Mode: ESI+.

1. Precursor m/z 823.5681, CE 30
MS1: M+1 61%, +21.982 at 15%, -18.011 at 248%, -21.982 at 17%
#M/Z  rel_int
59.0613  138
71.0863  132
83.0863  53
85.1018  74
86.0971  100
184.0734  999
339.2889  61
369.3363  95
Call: Low-mass fragments fit 86.0971 C5H12N+, 85.1018 C6H13+, 83.0863 C6H11+, 71.0863 C5H11+, 59.0613 C2H7N2+. No confident formula. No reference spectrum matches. tR 549 s.

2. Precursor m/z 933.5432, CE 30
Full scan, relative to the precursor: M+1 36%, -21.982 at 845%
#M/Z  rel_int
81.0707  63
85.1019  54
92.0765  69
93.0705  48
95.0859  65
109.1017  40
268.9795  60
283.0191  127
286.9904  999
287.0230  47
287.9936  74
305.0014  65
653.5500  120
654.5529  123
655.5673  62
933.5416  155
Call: Low-mass fragments fit 95.0859 C7H11+, 85.1019 C6H13+, 81.0707 C6H9+. No confident formula. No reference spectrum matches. tR 549 s.

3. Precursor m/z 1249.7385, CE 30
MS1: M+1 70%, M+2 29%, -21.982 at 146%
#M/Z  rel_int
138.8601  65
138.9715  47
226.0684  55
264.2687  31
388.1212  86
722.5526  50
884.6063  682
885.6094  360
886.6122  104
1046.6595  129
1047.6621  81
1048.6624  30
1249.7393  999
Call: Tentatively CCCCCCCCCCCCCC=CC(O)C(COC1OC(CO)C(OC2OC(CO)C(OC3OC(CO)C(O)C(O)C3NC(C)=O)C(OC3OC(CO)C(O)C(O)C3O)C2O)C(O)C1O)NC(=O)CCCCCCCCCCCCCCC or a related isomer (C60H110N2O23, [M+Na]+). tR 547 s.

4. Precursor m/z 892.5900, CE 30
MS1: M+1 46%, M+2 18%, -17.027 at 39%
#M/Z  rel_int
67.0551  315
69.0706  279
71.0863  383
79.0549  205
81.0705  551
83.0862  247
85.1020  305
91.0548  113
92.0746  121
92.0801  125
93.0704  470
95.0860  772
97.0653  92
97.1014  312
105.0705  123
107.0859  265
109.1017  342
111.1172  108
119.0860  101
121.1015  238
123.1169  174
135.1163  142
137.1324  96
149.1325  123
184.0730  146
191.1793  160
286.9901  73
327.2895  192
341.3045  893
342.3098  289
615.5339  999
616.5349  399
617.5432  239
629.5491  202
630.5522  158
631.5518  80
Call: Main product ions: 95.0860 C7H11+, 93.0704 C7H9+, 81.0705 C6H9+. Best ion formula, uncertain: C46H87NO13P+. Likely class: Glycerophospholipids. tR 546 s.

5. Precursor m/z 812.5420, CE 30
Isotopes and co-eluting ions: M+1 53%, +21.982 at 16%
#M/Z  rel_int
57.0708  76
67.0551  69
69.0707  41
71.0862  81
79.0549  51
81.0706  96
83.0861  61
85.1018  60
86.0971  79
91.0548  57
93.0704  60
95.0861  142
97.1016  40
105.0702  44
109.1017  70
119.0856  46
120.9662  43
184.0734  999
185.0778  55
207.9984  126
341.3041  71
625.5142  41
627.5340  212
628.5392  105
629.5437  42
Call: Peaks explained: 184.0734 C5H15NO4P+, 95.0861 C7H11+, 81.0706 C6H9+. Ion C44H79NO10P+, likely [M+H]+ of C44H78NO10P; structure open. tR 546 s.

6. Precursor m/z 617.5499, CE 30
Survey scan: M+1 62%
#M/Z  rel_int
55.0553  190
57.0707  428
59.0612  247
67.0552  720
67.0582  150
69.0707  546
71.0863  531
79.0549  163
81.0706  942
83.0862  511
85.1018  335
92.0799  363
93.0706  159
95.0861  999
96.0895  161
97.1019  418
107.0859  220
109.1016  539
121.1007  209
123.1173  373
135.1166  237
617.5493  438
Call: Assigned ions: 109.1016 C8H13+, 95.0861 C7H11+, 81.0706 C6H9+, 71.0863 C5H11+, 69.0707 C5H9+, 67.0552 C5H7+. Best ion formula, uncertain: C40H73O4+. tR 551 s.

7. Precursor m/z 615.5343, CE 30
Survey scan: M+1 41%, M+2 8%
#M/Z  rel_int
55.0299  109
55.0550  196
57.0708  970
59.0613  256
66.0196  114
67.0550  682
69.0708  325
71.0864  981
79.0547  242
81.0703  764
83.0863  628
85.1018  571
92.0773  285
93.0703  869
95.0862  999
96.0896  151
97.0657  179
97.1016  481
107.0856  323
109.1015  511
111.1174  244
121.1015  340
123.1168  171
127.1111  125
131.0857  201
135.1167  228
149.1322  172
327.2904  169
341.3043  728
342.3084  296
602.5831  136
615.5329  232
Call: Candidate ion formulas, none certain: C40H71O4+, score 0.88. If right, neutral C40H70O4, [M+H]+. Assuming C40H71O4+: fragments: 95.0862 C7H11+, 93.0703 C7H9+, 81.0703 C6H9+, 71.0864 C5H11+, 67.0550 C5H7+, 57.0708 C4H9+. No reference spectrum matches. tR 546 s.

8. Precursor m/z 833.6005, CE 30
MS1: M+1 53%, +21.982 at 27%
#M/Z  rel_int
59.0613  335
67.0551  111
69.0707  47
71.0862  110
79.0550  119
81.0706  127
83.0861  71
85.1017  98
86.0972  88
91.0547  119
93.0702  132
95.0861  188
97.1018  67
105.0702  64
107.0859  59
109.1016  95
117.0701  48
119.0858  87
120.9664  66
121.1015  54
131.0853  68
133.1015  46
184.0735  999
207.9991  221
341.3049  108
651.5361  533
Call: Best ion formula, uncertain: C44H86N2O10P+. Another ion of the same compound would help confirm this. tR 544 s.

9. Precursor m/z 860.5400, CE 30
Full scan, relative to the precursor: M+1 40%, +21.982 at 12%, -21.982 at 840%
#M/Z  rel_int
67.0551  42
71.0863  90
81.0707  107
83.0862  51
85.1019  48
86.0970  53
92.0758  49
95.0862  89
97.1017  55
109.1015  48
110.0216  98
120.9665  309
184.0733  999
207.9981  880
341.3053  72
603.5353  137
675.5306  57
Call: Assigned ions: 207.9981 C3H8NNaO6P+, 110.0216 C3H5NNaO2+, 81.0707 C6H9+, 71.0863 C5H11+. Best ion formula, uncertain: C46H80NNaO10P+. Likely class: Glycerophospholipids. tR 550 s.

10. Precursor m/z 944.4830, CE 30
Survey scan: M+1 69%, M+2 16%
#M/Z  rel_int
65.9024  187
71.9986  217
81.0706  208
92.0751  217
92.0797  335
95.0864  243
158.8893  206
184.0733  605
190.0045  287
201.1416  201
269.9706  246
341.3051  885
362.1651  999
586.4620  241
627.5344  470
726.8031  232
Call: Low-mass fragments fit 95.0864 C7H11+, 81.0706 C6H9+. No confident formula. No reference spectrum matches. tR 541 s.

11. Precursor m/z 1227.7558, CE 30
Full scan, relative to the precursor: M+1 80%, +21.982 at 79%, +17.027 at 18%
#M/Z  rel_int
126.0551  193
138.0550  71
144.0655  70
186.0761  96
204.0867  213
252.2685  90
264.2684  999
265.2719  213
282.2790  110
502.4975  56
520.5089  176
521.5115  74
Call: Fragment formulas: 264.2684 C18H34N+, 204.0867 C8H14NO5+. Tentatively CCCCCCCCCCCCCC=CC(O)C(COC1OC(CO)C(OC2OC(COC3OC(CO)C(O)C(O)C3NC(C)=O)C(O)C(OC3OC(CO)C(O)C(O)C3O)C2O)C(O)C1O)NC(=O)CCCCCCCCCCCCCCC or a related isomer (C60H110N2O23, [M+H]+). Likely class: Sphingolipids. tR 546 s.
Chance of each structure for C60H110N2O23 [M+H]+: Gb4Cer d18:1/16:0, CCCCCCCCCCCCCC=CC(O)C(COC1OC(CO)C(OC2OC(CO)C(OC3OC(CO)C(O)C(OC4OC(CO)C(O)C(O)C4NC(C)=O)C3O)C(O)C2O)C(O)C1O)NC(=O)CCCCCCCCCCCCCCC (0.22); iGb4Cer d18:1/16:0, CCCCCCCCCCCCCC=CC(O)C(COC1OC(CO)C(OC2OC(CO)C(O)C(OC3OC(CO)C(O)C(OC4OC(CO)C(O)C(O)C4NC(C)=O)C3O)C2O)C(O)C1O)NC(=O)CCCCCCCCCCCCCCC (0.04); CCCCCCCCCCCCCC=CC(O)C(COC1OC(CO)C(OC2OC(CO)C(OC3OC(CO)C(O)C(O)C3NC(C)=O)C(OC3OC(CO)C(O)C(O)C3O)C2O)C(O)C1O)NC(=O)CCCCCCCCCCCCCCC (0.04); CCCCCCCCCCCCCC=CC(O)C(COC1OC(CO)C(OC2OC(COC3OC(CO)C(O)C(O)C3NC(C)=O)C(O)C(OC3OC(CO)C(O)C(O)C3O)C2O)C(O)C1O)NC(=O)CCCCCCCCCCCCCCC (0.04); none of these (0.66)

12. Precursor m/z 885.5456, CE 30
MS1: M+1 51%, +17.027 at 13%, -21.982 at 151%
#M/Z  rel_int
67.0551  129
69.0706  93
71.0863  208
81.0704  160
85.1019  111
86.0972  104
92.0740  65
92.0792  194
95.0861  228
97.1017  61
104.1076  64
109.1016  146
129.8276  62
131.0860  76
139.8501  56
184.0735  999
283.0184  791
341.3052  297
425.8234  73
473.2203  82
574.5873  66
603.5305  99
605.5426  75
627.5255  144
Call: Low-mass fragments fit 109.1016 C8H13+, 95.0861 C7H11+, 86.0972 C5H12N+, 85.1019 C6H13+, 81.0704 C6H9+, 71.0863 C5H11+, 69.0706 C5H9+, 67.0551 C5H7+. No confident formula. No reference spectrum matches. tR 551 s.

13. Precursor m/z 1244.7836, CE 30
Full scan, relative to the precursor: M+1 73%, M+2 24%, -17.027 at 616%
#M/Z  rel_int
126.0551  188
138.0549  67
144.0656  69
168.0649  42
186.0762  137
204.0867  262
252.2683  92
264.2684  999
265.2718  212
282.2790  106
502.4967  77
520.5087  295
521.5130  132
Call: Main product ions: 264.2684 C18H34N+, 204.0867 C8H14NO5+, 186.0762 C8H12NO4+, 126.0551 C6H8NO2+. Tentatively CCCCCCCCCCCCCC=CC(O)C(COC1OC(CO)C(OC2OC(COC3OC(CO)C(O)C(O)C3NC(C)=O)C(O)C(OC3OC(CO)C(O)C(O)C3O)C2O)C(O)C1O)NC(=O)CCCCCCCCCCCCCCC or a related isomer (C60H110N2O23, [M+NH4]+). Likely class: Sphingolipids. tR 548 s.

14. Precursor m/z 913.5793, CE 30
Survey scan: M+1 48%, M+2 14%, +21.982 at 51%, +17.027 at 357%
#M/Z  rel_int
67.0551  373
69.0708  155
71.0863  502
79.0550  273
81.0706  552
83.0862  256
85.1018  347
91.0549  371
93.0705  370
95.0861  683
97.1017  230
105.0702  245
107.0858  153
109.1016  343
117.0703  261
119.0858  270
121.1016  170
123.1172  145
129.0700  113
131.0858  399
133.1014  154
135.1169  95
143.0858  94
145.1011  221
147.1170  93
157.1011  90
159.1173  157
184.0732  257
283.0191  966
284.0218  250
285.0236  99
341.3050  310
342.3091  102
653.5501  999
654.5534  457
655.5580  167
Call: A weak lead: PI 40:5, C49H85O13P, [M+H]+. Another ion of the same compound would help confirm this. tR 543 s.

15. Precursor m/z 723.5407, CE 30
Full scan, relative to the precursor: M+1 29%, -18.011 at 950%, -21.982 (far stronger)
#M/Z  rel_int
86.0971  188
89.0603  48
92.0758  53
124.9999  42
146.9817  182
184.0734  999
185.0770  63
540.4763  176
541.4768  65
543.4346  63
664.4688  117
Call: Neutral losses: C3H9N to 664.4688. Peaks explained: 146.9817 C2H5NaO4P+, 86.0971 C5H12N+. Best ion formula, uncertain: C39H77N2NaO6P+. tR 549 s.

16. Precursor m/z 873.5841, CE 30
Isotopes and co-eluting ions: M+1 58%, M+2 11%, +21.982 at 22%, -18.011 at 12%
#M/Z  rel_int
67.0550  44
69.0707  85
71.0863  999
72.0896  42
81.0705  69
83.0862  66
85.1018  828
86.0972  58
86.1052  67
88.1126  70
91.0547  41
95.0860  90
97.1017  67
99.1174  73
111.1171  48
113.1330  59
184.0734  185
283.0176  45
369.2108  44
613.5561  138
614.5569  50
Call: Low-mass fragments fit 99.1174 C7H15+, 97.1017 C7H13+, 95.0860 C7H11+, 88.1126 C5H14N+, 85.1018 C6H13+, 81.0705 C6H9+, 71.0863 C5H11+, 69.0707 C5H9+. No confident formula. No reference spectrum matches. tR 553 s.

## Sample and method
Organism: Homo sapiens
Instrument: Thermo Q Exactive Orbitrap
Material: cultured cells
Genotype: IFITM3 overexpression
Strain: THP1
This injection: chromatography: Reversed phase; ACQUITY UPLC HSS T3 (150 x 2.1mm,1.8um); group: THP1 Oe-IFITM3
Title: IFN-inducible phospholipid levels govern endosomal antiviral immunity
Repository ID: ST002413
